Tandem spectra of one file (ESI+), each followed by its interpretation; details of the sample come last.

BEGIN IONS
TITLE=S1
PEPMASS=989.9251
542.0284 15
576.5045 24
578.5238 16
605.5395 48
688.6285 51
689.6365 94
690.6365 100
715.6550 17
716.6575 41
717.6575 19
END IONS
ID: No confident match or formula.

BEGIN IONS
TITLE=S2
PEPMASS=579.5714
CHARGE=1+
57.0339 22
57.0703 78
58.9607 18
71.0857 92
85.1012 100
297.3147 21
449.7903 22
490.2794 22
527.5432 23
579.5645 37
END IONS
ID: Ranked ion formulas (unconfirmed): C38H75O3+ (score 0.76, explains 63%). Top candidate: [M+H]+ of C38H74O3. Under C38H75O3+: peaks explained: 297.3147 C20H41O+, 85.1012 C6H13+, 71.0857 C5H11+, 57.0703 C4H9+, 57.0339 C3H5O+.

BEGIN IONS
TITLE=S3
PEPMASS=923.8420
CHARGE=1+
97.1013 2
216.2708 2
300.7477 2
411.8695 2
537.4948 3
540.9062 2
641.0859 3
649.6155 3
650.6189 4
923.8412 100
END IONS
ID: The ion is C59H112NaO5+. Another ion of the same compound would help confirm this.

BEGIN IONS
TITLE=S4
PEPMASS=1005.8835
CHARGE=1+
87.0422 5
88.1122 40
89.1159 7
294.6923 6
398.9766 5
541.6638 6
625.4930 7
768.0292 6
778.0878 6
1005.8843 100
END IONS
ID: The ion is C64H118NaO6+. Another ion of the same compound would help confirm this.

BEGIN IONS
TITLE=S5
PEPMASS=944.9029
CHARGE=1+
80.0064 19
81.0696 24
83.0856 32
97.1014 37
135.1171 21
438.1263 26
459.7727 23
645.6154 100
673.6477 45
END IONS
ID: Ion formula probably C61H118NO5+.

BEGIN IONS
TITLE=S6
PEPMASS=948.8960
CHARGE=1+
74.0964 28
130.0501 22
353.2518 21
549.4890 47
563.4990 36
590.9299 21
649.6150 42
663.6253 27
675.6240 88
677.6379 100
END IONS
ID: Low-mass fragments fit 130.0501 C5H8NO3+, 74.0964 C4H12N+.

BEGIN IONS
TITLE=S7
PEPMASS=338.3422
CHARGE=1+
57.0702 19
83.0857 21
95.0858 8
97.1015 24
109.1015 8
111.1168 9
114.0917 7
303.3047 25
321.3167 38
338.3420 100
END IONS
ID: [M+H]+ of FA 22:1 amide, C22H43NO. A better scan would help confirm this.
Fragment ions: 338.3420: C22H44NO+ precursor; 321.3167: C22H41O+ (loss of NH3); 303.3047: C22H39+ (loss of H2O + NH3); 114.0917: C6H12NO+; 111.1168: C8H15+; 109.1015: C8H13+; 97.1015: C7H13+; 95.0858: C7H11+; 83.0857: C6H11+; 57.0702: C4H9+

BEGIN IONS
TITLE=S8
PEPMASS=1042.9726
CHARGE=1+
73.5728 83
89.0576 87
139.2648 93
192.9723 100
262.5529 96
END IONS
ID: The ion is C67H128NO6+. A better scan would help confirm this. Some main peaks are unassigned, so the spectrum may be mixed.

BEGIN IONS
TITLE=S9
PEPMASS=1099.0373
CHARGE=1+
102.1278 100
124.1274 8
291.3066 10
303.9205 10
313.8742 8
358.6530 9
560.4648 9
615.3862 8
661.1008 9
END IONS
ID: Ion formula probably C71H136NO6+.

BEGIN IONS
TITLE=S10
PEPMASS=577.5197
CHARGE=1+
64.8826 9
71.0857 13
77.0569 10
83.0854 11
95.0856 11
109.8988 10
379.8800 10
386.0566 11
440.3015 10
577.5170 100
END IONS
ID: Ion formula probably C37H69O4+.

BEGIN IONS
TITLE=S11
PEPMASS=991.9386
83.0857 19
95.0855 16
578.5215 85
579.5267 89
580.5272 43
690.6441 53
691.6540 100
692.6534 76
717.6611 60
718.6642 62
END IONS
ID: Low-mass fragments fit 95.0855 C7H11+, 83.0857 C6H11+.

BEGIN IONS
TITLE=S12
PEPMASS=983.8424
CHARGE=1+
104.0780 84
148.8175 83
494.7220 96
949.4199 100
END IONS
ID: The ion is C61H116KO6+. Another ion of the same compound would help confirm this. Some main peaks are unassigned, so the spectrum may be mixed.

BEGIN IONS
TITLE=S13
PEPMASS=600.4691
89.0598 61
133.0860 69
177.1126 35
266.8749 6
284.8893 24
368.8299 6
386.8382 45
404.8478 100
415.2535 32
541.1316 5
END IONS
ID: Likely Polidocanol, CCCCCCCCCCCCOCCOCCOCCOCCOCCOCCOCCOCCOCCO or a close isomer (C30H62O10, [M+NH4]+). Likely class: Organooxygen compounds.
Fragment ions: 415.2535: C18H39O10+ (loss of C12H27N); 177.1126: C8H17O4+; 133.0860: C6H13O3+; 89.0598: C4H9O2+
Ranked candidates for C30H62O10 [M+NH4]+: Polidocanol, CCCCCCCCCCCCOCCOCCOCCOCCOCCOCCOCCOCCOCCO, p=0.88; not listed, p=0.12

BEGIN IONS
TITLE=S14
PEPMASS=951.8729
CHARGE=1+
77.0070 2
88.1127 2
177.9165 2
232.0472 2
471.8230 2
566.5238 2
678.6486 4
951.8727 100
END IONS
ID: The ion is C61H116NaO5+. Another ion of the same compound would help confirm this.

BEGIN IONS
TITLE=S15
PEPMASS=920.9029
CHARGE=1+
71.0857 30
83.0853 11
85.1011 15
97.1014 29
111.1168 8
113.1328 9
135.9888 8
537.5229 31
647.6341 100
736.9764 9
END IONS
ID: Low-mass fragments fit 113.1328 C8H17+, 111.1168 C8H15+, 97.1014 C7H13+, 85.1011 C6H13+, 83.0853 C6H11+, 71.0857 C5H11+. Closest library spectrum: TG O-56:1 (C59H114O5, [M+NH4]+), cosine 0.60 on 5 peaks; too weak to name it.

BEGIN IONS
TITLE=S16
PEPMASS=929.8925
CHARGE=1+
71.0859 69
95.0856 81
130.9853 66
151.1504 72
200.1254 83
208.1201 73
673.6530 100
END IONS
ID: Ion formula probably C61H117O5+. Some main peaks are unassigned, so the spectrum may be mixed.

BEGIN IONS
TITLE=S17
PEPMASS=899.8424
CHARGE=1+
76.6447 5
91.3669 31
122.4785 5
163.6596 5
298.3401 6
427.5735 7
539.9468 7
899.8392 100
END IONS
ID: Ion formula probably C57H112NaO5+. Another ion of the same compound would help confirm this.

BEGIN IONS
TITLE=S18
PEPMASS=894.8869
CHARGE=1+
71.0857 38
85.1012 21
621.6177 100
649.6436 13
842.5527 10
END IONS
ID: Ion formula probably C57H116NO5+.
Fragment ions: 621.6177: C41H81O3+; 85.1012: C6H13+; 71.0857: C5H11+

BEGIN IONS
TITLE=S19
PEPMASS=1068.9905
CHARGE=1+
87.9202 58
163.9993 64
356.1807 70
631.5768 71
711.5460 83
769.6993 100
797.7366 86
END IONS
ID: The ion is C69H130NO6+.

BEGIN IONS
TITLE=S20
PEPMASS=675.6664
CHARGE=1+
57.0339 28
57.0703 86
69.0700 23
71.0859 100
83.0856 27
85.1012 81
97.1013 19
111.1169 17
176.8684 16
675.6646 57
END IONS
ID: Ranked ion formulas (unconfirmed): C45H87O3+ (score 0.60, explains 54%). Top candidate: [M+H]+ of C45H86O3. Under C45H87O3+: main product ions: 111.1169 C8H15+, 97.1013 C7H13+, 85.1012 C6H13+, 83.0856 C6H11+, 71.0859 C5H11+, 69.0700 C5H9+, 57.0703 C4H9+, 57.0339 C3H5O+.

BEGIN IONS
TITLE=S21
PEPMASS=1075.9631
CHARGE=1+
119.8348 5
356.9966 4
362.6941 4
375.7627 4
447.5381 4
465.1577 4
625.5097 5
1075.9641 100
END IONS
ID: The ion is C69H128NaO6+. Another ion of the same compound would help confirm this.

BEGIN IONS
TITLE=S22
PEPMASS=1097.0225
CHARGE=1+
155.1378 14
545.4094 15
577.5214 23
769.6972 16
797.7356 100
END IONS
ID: Ion formula probably C71H134NO6+.
Fragment ions: 797.7356: C53H97O4+; 769.6972: C50H91NO4+•

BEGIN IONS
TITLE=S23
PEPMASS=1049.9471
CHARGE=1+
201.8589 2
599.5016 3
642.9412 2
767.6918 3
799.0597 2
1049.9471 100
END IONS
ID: Likely formula C69H124O6 ([M+H]+, ion C69H125O6+).

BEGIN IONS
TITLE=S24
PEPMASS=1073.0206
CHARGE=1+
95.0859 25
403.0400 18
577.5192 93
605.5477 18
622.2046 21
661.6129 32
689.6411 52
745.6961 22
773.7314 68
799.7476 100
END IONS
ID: The ion is C69H134NO6+.

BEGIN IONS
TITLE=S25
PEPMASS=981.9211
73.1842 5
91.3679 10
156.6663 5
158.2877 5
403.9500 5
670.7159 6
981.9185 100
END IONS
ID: Ion formula probably C63H122NaO5+. Another ion of the same compound would help confirm this.

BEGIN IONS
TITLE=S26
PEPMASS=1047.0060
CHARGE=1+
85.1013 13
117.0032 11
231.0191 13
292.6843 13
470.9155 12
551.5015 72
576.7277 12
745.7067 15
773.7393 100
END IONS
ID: Likely formula C67H128O6 ([M+NH4]+, ion C67H132NO6+).

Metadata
Sample origin: Homo sapiens
MS platform: Thermo Q Exactive Orbitrap
Genotype: wild type control
Material: prostate cancer cells
Strain: 22Rv1
Extract: butanol-methanol 1:1
Sample metadata: condition: 22rv1_CTL; chromatography: Reversed phase; Acquity CSH C18 (100 x 2.1mm, 1.7um)
Dataset: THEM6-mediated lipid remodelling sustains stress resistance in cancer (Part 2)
